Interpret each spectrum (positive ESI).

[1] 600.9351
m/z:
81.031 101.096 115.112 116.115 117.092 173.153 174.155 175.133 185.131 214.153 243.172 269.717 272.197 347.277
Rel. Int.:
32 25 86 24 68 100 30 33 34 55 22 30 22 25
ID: Low-mass fragments fit 117.092 C6H13O2+. No confident formula. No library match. RT = 548 s

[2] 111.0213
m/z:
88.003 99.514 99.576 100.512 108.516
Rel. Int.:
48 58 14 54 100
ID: Best ion formula, uncertain: C2H8O3P+. This scan alone may not settle the call. Some main peaks are unassigned, so the spectrum may be mixed. RT = 550 s

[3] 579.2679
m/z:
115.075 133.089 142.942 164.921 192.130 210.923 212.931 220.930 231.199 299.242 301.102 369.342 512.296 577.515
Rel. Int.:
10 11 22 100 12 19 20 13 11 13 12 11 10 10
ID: No confident formula. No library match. RT = 552 s

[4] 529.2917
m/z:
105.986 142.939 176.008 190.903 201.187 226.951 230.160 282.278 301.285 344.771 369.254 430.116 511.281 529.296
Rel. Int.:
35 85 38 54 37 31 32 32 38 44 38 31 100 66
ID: Mass differences fit H2O to 511.281. No confident formula. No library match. RT = 554 s

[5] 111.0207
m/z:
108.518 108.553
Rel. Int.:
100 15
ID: Best ion formula, uncertain: C2H8O3P+. This scan alone may not settle the call. RT = 557 s

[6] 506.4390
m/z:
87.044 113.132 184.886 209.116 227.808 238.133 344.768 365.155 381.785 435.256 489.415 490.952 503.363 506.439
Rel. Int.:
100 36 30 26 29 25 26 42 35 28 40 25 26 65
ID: Mass differences fit NH3 to 489.415. Low-mass fragments fit 113.132 C8H17+, 87.044 C4H7O2+. No confident formula. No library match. RT = 559 s

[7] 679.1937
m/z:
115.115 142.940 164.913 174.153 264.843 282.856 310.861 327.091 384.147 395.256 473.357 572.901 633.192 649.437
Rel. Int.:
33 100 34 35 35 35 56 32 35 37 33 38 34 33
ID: Mass differences fit CH2O2 to 633.192. No confident formula. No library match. RT = 560 s

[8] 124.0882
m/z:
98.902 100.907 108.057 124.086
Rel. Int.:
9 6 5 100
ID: Best ion formula, uncertain: C6H10N3+. This scan alone may not settle the call. RT = 561 s

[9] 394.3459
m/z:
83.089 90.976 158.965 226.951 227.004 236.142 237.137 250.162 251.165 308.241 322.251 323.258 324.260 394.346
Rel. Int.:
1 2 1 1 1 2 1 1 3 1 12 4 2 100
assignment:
- - - - - - - - - - [C23H32N+ loss of C5H12] - - [precursor]
ID: C28H44N+; most likely C28H43N as [M+H]+. No structure assigned. RT = 563 s.
Structure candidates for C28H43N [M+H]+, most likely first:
0.34 DODPA, CC(C)(C)CC(C)(C)c1ccc(Nc2ccc(C(C)(C)CC(C)(C)C)cc2)cc1
0.66 none of these

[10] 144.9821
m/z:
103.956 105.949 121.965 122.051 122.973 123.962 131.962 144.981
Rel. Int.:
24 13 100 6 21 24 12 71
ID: Reads as inorganic or metal-containing ion. RT = 566 s

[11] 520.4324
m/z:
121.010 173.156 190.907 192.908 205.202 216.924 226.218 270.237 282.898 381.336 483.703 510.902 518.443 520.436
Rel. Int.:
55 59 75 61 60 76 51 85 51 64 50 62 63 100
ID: Best ion formula, uncertain: C30H59NNaO4+. This ion alone may not settle the call. Some main peaks are unassigned, so the spectrum may be mixed. RT = 568 s

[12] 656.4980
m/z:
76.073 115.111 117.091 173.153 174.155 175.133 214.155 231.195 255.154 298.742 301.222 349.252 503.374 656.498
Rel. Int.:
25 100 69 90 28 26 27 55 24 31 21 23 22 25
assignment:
- [C7H15O+] [C6H13O2+] [C10H21O2+] - [C9H19O3+] - [C13H27O3+] - - - [C25H33O+] - [precursor]
ID: Best ion formula, uncertain: C33H70NO11+. The call may need more than this one scan. RT = 572 s

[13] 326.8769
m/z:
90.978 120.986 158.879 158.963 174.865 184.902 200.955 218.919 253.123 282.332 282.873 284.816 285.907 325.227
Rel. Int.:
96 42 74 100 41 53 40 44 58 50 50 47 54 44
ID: Reads as inorganic or metal-containing ion. This scan alone may not settle the call. RT = 579 s

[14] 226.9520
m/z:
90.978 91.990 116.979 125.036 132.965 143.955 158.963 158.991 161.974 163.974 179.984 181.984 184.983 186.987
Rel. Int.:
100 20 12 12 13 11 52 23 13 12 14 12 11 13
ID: Reads as inorganic or metal-containing ion. This scan alone may not settle the call. RT = 583 s

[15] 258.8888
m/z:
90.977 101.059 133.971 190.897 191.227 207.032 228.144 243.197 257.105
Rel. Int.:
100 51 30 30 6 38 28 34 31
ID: Best ion formula, uncertain: C7H3Cl4O2+. This scan alone may not settle the call. Some main peaks are unassigned, so the spectrum may be mixed. RT = 583 s

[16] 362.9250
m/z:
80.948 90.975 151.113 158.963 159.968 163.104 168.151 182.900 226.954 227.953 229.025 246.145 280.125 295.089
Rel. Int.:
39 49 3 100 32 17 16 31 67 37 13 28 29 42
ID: Reads as inorganic or metal-containing ion. This scan alone may not settle the call. RT = 590 s

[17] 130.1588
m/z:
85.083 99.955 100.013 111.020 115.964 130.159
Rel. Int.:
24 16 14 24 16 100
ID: Best ion formula, uncertain: C8H20N+. RT = 595 s

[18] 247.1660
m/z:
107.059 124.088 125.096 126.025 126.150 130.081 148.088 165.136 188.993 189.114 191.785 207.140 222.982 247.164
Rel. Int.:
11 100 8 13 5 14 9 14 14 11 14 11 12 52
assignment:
[C6H7N2+] [C6H10N3+] - - - - - - - [C10H13N4+ loss of C2H6N2] - - - [precursor]
ID: Best ion formula, uncertain: C12H19N6+. This scan alone may not settle the call. RT = 596 s

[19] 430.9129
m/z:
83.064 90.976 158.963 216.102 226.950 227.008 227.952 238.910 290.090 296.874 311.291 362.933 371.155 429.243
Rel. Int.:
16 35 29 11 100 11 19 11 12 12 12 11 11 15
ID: Reads as inorganic or metal-containing ion. This scan alone may not settle the call. RT = 596 s

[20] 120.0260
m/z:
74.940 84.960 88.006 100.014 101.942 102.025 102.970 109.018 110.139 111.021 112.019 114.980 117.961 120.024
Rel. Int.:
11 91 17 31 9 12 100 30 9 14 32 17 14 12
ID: Reads as inorganic or metal-containing ion. RT = 598 s

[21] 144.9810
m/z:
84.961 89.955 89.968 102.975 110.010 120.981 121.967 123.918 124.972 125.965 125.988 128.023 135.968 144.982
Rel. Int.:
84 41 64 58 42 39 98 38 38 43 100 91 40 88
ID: Reads as inorganic or metal-containing ion. This scan alone may not settle the call. RT = 598 s

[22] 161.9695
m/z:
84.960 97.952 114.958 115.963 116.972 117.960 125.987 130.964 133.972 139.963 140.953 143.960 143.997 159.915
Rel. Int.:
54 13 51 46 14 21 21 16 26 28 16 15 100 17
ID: Reads as inorganic or metal-containing ion. This scan alone may not settle the call. RT = 598 s

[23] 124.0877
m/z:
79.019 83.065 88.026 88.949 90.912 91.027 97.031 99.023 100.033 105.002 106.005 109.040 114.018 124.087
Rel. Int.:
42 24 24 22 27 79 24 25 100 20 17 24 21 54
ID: Best ion formula, uncertain: C6H10N3+. This scan alone may not settle the call. Some main peaks are unassigned, so the spectrum may be mixed. RT = 598 s

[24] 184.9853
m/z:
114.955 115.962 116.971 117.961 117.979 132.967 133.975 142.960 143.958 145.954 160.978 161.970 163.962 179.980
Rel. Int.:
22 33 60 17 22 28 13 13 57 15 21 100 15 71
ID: Reads as inorganic or metal-containing ion. This scan alone may not settle the call. RT = 599 s

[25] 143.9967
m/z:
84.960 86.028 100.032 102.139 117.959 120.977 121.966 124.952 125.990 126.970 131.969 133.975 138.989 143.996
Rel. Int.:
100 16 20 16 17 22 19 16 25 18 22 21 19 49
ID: Reads as inorganic or metal-containing ion. This scan alone may not settle the call. RT = 599 s

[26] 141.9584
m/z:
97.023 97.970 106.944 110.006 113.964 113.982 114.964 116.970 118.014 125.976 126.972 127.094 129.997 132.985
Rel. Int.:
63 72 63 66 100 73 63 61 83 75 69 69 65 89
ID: Reads as inorganic or metal-containing ion. This scan alone may not settle the call. RT = 600 s

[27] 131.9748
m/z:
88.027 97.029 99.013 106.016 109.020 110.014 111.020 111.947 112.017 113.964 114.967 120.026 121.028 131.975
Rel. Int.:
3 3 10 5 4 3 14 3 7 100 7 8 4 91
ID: Reads as inorganic or metal-containing ion. RT = 600 s

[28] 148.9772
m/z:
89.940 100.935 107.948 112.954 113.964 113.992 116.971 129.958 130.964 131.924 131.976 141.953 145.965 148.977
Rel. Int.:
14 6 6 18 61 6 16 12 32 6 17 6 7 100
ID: Reads as inorganic or metal-containing ion. RT = 601 s

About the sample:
Sample origin: Homo sapiens
MS platform: maXis
Sample: treatment: common beauty products applied; method: C18 positive ESI, maXis Q-TOF; material: skin swab, Face; time: week 5.5; clinical group: healthy
Title: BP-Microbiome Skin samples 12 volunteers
